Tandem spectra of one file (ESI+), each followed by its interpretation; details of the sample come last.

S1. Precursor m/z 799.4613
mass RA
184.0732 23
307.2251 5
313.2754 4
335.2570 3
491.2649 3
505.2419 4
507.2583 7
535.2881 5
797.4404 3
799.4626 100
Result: Formula: undetermined. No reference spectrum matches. RT = 7.7 min

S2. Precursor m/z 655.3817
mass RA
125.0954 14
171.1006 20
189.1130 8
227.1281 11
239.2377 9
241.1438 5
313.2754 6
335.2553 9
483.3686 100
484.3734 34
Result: Ion formula probably C31H60O12P+. RT = 7.6 min.
Annotated peaks: m/z 125.0954 C8H13O+; m/z 171.1006 C9H15O3+; m/z 227.1281 C12H19O4+; m/z 239.2377 C16H31O+; m/z 241.1438 C13H21O4+; m/z 483.3686 C28H51O6+

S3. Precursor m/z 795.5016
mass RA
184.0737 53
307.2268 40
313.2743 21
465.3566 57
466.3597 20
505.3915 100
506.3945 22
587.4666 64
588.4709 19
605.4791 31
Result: Formula: undetermined. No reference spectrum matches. RT = 8.0 min

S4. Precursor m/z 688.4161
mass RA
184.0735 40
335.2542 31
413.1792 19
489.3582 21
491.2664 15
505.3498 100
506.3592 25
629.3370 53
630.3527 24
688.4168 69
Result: Tentatively the lipid PC 25:1;O2 (C33H64NO10P, [M+Na]+). RT = 7.6 min.
Annotated peaks: m/z 335.2542 C19H36NaO3+; m/z 489.3582 C30H49O5+; m/z 688.4168 precursor

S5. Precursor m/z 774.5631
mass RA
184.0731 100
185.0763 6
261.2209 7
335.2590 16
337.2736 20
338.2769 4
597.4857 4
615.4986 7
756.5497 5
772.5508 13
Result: Tentatively the lipid PC 34:2;O (C42H80NO9P, [M+H]+). RT = 9.9 min.
Annotated peaks: m/z 184.0731 C5H15NO4P+; m/z 261.2209 C18H29O+; m/z 335.2590 C21H35O3+; m/z 337.2736 C21H37O3+; m/z 615.4986 C39H67O5+; m/z 756.5497 C42H79NO8P+ loss of H2O

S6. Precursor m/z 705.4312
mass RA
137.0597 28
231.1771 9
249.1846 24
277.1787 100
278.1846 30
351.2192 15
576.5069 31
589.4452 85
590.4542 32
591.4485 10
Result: Formula: undetermined. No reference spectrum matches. RT = 9.0 min

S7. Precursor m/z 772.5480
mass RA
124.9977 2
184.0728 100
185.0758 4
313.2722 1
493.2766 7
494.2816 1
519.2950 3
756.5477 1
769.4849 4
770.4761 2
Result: Likely the lipid PC 34:3;O (C42H78NO9P, [M+H]+). RT = 10.0 min.
Annotated peaks: m/z 184.0728 C5H15NO4P+

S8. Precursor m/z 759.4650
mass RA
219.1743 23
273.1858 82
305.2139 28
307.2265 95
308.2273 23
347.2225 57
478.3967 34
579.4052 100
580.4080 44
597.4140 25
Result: Mass differences fit C6H10O5 to 597.4140. Formula: undetermined. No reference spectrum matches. RT = 7.7 min

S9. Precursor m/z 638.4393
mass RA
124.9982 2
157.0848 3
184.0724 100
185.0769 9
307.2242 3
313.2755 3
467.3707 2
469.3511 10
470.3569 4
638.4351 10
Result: Tentatively the lipid PC O-24:1;O2 (C32H64NO9P, [M+H]+). RT = 7.6 min.
Annotated peaks: m/z 184.0724 C5H15NO4P+; m/z 469.3511 C27H49O6+; m/z 638.4351 precursor

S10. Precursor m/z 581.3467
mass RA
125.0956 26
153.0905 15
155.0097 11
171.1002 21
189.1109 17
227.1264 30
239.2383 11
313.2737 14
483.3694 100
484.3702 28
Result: Tentatively the lipid PA 25:1;O2 (C28H53O10P, [M+H]+). RT = 8.1 min.
Annotated peaks: m/z 125.0956 C8H13O+; m/z 153.0905 C9H13O2+; m/z 155.0097 C3H8O5P+; m/z 189.1109 C9H17O4+; m/z 227.1264 C12H19O4+; m/z 313.2737 C19H37O3+; m/z 483.3694 C28H51O6+ loss of H3PO4

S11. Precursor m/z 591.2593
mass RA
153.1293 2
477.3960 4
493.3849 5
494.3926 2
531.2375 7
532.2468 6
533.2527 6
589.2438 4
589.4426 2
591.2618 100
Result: Mass differences fit C2H4O2 to 531.2375. Formula candidates: C25H44NaO14+, score 0.23. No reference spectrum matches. RT = 8.7 min

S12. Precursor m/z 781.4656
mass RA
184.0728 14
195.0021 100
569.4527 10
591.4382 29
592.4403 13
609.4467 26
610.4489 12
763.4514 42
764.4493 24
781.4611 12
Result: Ion formula probably C40H71NaO11P+. RT = 9.5 min.
Annotated peaks: m/z 184.0728 C9H12O4+•; m/z 195.0021 C3H9NaO6P+; m/z 763.4514 C40H69NaO10P+ loss of H2O; m/z 781.4611 precursor

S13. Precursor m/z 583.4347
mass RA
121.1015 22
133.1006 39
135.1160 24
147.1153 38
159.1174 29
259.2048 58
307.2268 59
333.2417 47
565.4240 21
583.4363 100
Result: Mass differences fit H2O to 565.4240. Formula candidates: C37H59O5+, score 0.88. Under C37H59O5+: fragments: 565.4240 C37H57O4+, 333.2417 C21H33O3+, 307.2268 C19H31O3+, 259.2048 C18H27O+, 159.1174 C12H15+, 135.1160 C10H15+, 133.1006 C10H13+, 121.1015 C9H13+. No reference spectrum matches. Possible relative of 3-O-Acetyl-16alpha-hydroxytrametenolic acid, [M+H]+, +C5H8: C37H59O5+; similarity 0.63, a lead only. RT = 8.6 min

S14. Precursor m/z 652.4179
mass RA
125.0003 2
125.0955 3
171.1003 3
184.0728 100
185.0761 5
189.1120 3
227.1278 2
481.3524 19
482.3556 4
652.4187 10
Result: Ion C32H63NO10P+, likely [M+H]+ of C32H62NO10P; structure open. Likely class: Glycerophospholipids. RT = 7.5 min.
Annotated peaks: m/z 184.0728 C5H15NO4P+; m/z 481.3524 C28H49O6+; m/z 652.4187 precursor

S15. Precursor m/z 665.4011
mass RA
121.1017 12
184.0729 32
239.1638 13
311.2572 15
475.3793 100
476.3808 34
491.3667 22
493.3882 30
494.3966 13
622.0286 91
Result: By mass alone: 121.1017 C9H13+. Formula: undetermined. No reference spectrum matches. RT = 8.0 min

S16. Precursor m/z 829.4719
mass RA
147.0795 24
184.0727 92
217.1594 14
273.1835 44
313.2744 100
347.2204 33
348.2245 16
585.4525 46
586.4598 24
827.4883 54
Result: Formula: undetermined. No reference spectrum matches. RT = 8.3 min

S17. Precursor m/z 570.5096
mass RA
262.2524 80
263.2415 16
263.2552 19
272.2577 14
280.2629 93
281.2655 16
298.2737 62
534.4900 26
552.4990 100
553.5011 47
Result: Ion C34H68NO5+, likely [M+H]+ of C34H67NO5; structure open. RT = 10.3 min.
Annotated peaks: m/z 262.2524 C18H32N+; m/z 272.2577 C16H34NO2+; m/z 280.2629 C18H34NO+; m/z 298.2737 C18H36NO2+; m/z 534.4900 C34H64NO3+ loss of 2 H2O; m/z 552.4990 C34H66NO4+ loss of H2O

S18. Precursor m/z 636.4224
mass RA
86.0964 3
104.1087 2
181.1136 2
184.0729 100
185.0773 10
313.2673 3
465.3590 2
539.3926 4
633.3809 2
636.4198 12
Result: Ion C32H63NO9P+, likely [M+H]+ of C32H62NO9P; structure open. RT = 7.8 min.
Annotated peaks: m/z 184.0729 C5H15NO4P+; m/z 636.4198 precursor

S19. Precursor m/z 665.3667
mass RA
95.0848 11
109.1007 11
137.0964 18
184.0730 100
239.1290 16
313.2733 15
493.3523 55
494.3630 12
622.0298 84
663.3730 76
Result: By mass alone: 137.0964 C9H13O+, 109.1007 C8H13+, 95.0848 C7H11+. Formula: undetermined. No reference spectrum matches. RT = 7.6 min

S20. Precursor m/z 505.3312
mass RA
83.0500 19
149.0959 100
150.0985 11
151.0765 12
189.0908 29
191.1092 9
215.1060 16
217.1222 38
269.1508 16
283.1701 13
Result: By mass alone: 149.0959 C10H13O+. Formula: undetermined. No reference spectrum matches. RT = 8.9 min

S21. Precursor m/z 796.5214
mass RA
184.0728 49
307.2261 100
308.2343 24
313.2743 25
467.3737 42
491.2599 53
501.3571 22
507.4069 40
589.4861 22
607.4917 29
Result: Formula: undetermined. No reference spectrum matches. RT = 8.2 min

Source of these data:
Source given for the study: food metagenome
Mass spectrometer: maXis
Preparation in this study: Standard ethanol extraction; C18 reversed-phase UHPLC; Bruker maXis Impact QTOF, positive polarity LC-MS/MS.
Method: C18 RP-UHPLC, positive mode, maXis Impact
Extract: ethanol
Material: dried parsley
Project: GFOP - Food - Plate20 fruit/veg
Repository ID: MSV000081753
